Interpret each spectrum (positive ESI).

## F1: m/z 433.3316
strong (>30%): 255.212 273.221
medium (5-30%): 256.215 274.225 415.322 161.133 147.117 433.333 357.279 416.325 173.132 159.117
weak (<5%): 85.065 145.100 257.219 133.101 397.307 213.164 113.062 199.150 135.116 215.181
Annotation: [M+H]+ of C27H44O4; a weak lead is Barbourgenin, CC1C2C(CC3C4CCC5CC(O)CCC5(C)C4CCC32C)OC12CCC(CO)CO2 or something close to it. Eluted at 7.6 min.
Annotated peaks: 147.117 C11H15+ | 159.117 C12H15+ | 161.133 C12H17+ | 173.132 C13H17+ | 255.212 C19H27+ | 273.221 C19H29O+ | 357.279 C24H37O2+ loss of C3H8O2 | 415.322 C27H43O3+ loss of H2O | 433.333 C27H45O4+ precursor

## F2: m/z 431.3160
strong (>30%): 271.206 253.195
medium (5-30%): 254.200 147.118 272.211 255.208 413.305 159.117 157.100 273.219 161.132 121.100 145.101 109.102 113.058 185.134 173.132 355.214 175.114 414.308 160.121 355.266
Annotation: Tentative composition C27H43O4+. The call may need more than this one scan. Eluted at 7.2 min.
Annotated peaks: 109.102 C8H13+ | 145.101 C11H13+ | 147.118 C11H15+ | 159.117 C12H15+ | 161.132 C12H17+ | 173.132 C13H17+ | 185.134 C14H17+ | 253.195 C19H25+ | 271.206 C19H27O+ | 413.305 C27H41O3+ loss of H2O

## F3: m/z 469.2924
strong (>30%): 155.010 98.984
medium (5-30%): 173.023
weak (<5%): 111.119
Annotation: A weak lead: LPG O-16:1, C22H45O8P, [M+H]+. Eluted at 7.4 min.
Annotated peaks: 98.984 H4O4P+ | 155.010 C3H8O5P+

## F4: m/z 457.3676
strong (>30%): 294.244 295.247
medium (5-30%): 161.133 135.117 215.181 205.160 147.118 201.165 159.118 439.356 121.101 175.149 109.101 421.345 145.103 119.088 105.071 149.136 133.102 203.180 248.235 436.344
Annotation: Mass differences fit H2O to 439.356. Low-mass fragments fit 161.133 C12H17+, 135.117 C10H15+, 133.102 C10H13+, 109.101 C8H13+. No confident formula. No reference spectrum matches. Eluted at 6.3 min.

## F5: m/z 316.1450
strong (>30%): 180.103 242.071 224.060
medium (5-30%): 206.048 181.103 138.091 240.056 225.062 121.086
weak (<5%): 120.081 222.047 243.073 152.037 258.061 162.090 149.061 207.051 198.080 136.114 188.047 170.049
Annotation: Low-mass fragments fit 138.091 C8H12NO+. No confident formula. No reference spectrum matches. Eluted at 5.9 min.

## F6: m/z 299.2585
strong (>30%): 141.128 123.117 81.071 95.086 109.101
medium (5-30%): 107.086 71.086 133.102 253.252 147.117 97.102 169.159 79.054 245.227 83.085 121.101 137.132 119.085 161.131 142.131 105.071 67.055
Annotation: Tentatively 10-Oxooctadecanoic acid, CCCCCCCCC(=O)CCCCCCCCC(=O)O (C18H34O3, [M+H]+). Likely class: Fatty Acyls. Eluted at 7.9 min.
Annotated peaks: 67.055 C5H7+ | 71.086 C5H11+ | 79.054 C6H7+ | 81.071 C6H9+ | 83.085 C6H11+ | 95.086 C7H11+ | 97.102 C7H13+ | 105.071 C8H9+ | 107.086 C8H11+ | 109.101 C8H13+ | 121.101 C9H13+ | 123.117 C9H15+ | 133.102 C10H13+ | 137.132 C10H17+ | 141.128 C9H17O+ | 147.117 C11H15+ | 169.159 C11H21O+ | 245.227 C18H29+ loss of 3 H2O | 253.252 C17H33O+ loss of CH2O2
Chance of each structure for C18H34O3 [M+H]+: 0.65 10-Oxooctadecanoic acid, CCCCCCCCC(=O)CCCCCCCCC(=O)O | 0.35 other

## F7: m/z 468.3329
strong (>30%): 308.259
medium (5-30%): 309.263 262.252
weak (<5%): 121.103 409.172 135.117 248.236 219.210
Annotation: Candidate ion formulas, none certain: C26H46NO6+, score 0.54. Assuming C26H46NO6+: main product ions: 308.259 C19H34NO2+, 262.252 C18H32N+. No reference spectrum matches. Eluted at 6.4 min.

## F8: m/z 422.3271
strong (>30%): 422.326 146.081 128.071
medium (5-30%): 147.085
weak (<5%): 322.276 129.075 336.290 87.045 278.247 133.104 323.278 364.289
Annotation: Tentative composition C25H44NO4+. Eluted at 6.3 min.
Annotated peaks: 87.045 C4H7O2+ | 128.071 C6H10NO2+ | 146.081 C6H12NO3+ | 336.290 C21H38NO2+ loss of C4H6O2 | 422.326 C25H44NO4+ precursor

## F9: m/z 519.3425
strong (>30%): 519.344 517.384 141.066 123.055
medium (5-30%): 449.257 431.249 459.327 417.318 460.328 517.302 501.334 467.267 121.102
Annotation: Low-mass fragments fit 141.066 C6H9N2O2+, 123.055 C6H7N2O+. No confident formula. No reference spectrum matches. Eluted at 6.5 min.

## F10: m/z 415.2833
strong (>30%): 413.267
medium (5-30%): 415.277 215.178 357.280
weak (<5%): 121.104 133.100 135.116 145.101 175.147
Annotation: The ion is C24H40NaO4+. Eluted at 6.2 min.

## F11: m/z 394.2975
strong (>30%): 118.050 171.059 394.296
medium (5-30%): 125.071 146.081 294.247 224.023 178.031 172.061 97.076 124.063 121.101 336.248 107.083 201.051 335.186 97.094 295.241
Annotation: Low-mass fragments fit 146.081 C6H12NO3+, 125.071 C6H9N2O+, 121.101 C9H13+, 118.050 C4H8NO3+, 97.076 C5H9N2+. No confident formula. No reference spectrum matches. Eluted at 6.4 min.

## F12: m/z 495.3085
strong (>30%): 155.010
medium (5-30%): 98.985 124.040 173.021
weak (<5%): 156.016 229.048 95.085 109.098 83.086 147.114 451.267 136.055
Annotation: C24H48O8P+; most likely C24H47O8P as [M+H]+. No structure assigned. Eluted at 7.5 min.
Annotated peaks: 98.985 H4O4P+ | 155.010 C3H8O5P+ | 173.021 C3H10O6P+

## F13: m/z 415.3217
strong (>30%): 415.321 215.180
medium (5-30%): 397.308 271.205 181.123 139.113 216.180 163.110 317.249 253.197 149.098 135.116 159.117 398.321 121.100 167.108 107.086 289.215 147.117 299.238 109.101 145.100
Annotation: Candidate ion formulas, none certain: C27H43O3+, score 0.66. Assuming C27H43O3+: peaks explained: 299.238 C21H31O+, 215.180 C16H23+, 181.123 C11H17O2+, 159.117 C12H15+, 147.117 C11H15+, 109.101 C8H13+, 107.086 C8H11+. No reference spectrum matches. Eluted at 6.2 min.

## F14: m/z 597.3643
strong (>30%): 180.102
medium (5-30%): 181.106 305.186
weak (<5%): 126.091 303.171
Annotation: Likely Stercobilinogen, CCC1C(=O)NC(Cc2[nH]c(Cc3[nH]c(CC4NC(=O)C(C)C4CC)c(C)c3CCC(=O)O)c(CCC(=O)O)c2C)C1C (C33H48N4O6, [M+H]+). Eluted at 5.9 min.
Annotated peaks: 180.102 C10H14NO2+ | 305.186 C17H25N2O3+
Chance of each structure for C33H48N4O6 [M+H]+: 0.72 Stercobilinogen, CCC1C(=O)NC(Cc2[nH]c(Cc3[nH]c(CC4NC(=O)C(C)C4CC)c(C)c3CCC(=O)O)c(CCC(=O)O)c2C)C1C | 0.28 other

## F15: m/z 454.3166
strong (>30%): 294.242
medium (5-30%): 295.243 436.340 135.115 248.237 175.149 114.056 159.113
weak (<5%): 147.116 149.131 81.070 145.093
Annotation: Tentative composition C25H44NO6+. Eluted at 6.3 min.

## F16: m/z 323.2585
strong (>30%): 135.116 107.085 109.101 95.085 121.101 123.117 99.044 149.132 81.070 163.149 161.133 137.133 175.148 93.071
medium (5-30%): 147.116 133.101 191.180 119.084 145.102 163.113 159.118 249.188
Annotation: The ion is C20H35O3+. Eluted at 7.6 min.
Annotated peaks: 81.070 C6H9+ | 93.071 C7H9+ | 95.085 C7H11+ | 99.044 C5H7O2+ | 107.085 C8H11+ | 109.101 C8H13+ | 121.101 C9H13+ | 123.117 C9H15+ | 133.101 C10H13+ | 137.133 C10H17+ | 145.102 C11H13+ | 149.132 C11H17+ | 159.118 C12H15+ | 161.133 C12H17+ | 163.149 C12H19+ | 175.148 C13H19+ | 191.180 C14H23+

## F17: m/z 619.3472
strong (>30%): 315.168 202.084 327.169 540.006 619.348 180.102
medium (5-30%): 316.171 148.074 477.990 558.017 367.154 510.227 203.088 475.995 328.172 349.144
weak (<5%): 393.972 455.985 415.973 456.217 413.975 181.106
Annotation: Likely Stercobilinogen, CCC1C(=O)NC(Cc2[nH]c(Cc3[nH]c(CC4NC(=O)C(C)C4CC)c(C)c3CCC(=O)O)c(CCC(=O)O)c2C)C1C (C33H48N4O6, [M+Na]+). Eluted at 5.9 min.
Annotated peaks: 148.074 C7H11NNaO+ | 180.102 C10H14NO2+ | 202.084 C10H13NNaO2+ | 315.168 C16H24N2NaO3+ | 327.169 C17H24N2NaO3+ | 349.144 C22H21O4+ | 619.348 C33H48N4NaO6+ precursor
Chance of each structure for C33H48N4O6 [M+Na]+: 0.70 Stercobilinogen, CCC1C(=O)NC(Cc2[nH]c(Cc3[nH]c(CC4NC(=O)C(C)C4CC)c(C)c3CCC(=O)O)c(CCC(=O)O)c2C)C1C | 0.30 other

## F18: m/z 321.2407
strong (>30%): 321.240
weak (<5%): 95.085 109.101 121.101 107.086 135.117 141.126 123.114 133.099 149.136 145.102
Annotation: C18H34NaO3+; most likely C18H34O3 as [M+Na]+. No structure assigned. Eluted at 7.9 min.
Annotated peaks: 107.086 C8H11+ | 109.101 C8H13+ | 121.101 C9H13+ | 135.117 C10H15+ | 145.102 C11H13+ | 321.240 C18H34NaO3+ precursor
Chance of each structure for C18H34O3 [M+Na]+: 0.30 FA 18:1+1O, CCCCCCCCC1OC1CCCCCCCC(=O)O | 0.07 rosaprostol, CCCCCCC1CCC(O)C1CCCCCCC(=O)O | 0.63 other

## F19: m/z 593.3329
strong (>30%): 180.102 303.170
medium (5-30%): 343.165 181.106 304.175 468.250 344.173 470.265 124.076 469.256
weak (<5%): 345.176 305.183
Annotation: Tentatively Urobilinogen, CCC1=C(C)C(Cc2[nH]c(Cc3[nH]c(CC4NC(=O)C(C)=C4CC)c(C)c3CCC(=O)O)c(CCC(=O)O)c2C)NC1=O (C33H44N4O6, [M+H]+). Likely class: Tetrapyrroles and derivatives. Eluted at 5.8 min.
Annotated peaks: 124.076 C7H10NO+ | 180.102 C10H14NO2+ | 303.170 C17H23N2O3+ | 343.165 C19H23N2O4+ | 468.250 C26H34N3O5+ | 470.265 C26H36N3O5+
Chance of each structure for C33H44N4O6 [M+H]+: 0.65 Urobilinogen, CCC1=C(C)C(Cc2[nH]c(Cc3[nH]c(CC4NC(=O)C(C)=C4CC)c(C)c3CCC(=O)O)c(CCC(=O)O)c2C)NC1=O | 0.06 CCC1=C(C)C(Cc2[nH]c(Cc3[nH]c(CC4NC(=O)C(CC)=C4C)c(C)c3CCC(=O)O)c(CCC(=O)O)c2C)NC1=O | 0.29 other

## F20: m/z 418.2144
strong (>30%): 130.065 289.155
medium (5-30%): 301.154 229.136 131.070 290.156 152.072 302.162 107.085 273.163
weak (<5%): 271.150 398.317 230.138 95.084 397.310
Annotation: C25H28N3O3+; most likely C25H27N3O3 as [M+H]+. No structure assigned. Eluted at 6.0 min.
Annotated peaks: 107.085 C8H11+ | 130.065 C9H8N+ | 289.155 C16H21N2O3+

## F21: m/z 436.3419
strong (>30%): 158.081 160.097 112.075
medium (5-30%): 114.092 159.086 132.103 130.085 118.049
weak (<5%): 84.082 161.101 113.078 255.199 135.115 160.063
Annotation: Tentative composition C26H46NO4+. Eluted at 7.2 min.
Annotated peaks: 112.075 C6H10NO+ | 114.092 C6H12NO+ | 118.049 C4H8NO3+ | 132.103 C6H14NO2+ | 158.081 C7H12NO3+ | 160.097 C7H14NO3+

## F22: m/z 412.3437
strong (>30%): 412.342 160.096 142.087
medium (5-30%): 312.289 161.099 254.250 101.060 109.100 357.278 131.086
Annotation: Low-mass fragments fit 142.087 C7H12NO2+, 131.086 C10H11+, 101.060 C5H9O2+. No confident formula. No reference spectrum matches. Eluted at 6.5 min.

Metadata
Source given for the study: food metagenome
Mass spectrometer: maXis
Study design: Demo dataset of untargeted metabolomics of food and stool samples extracted in ethanol following FoodOmics protocols.
Extract: ethanol
Method: C18 RP-UHPLC, positive mode, Bruker maXis Impact
Title: Metabolomics2018 demo data
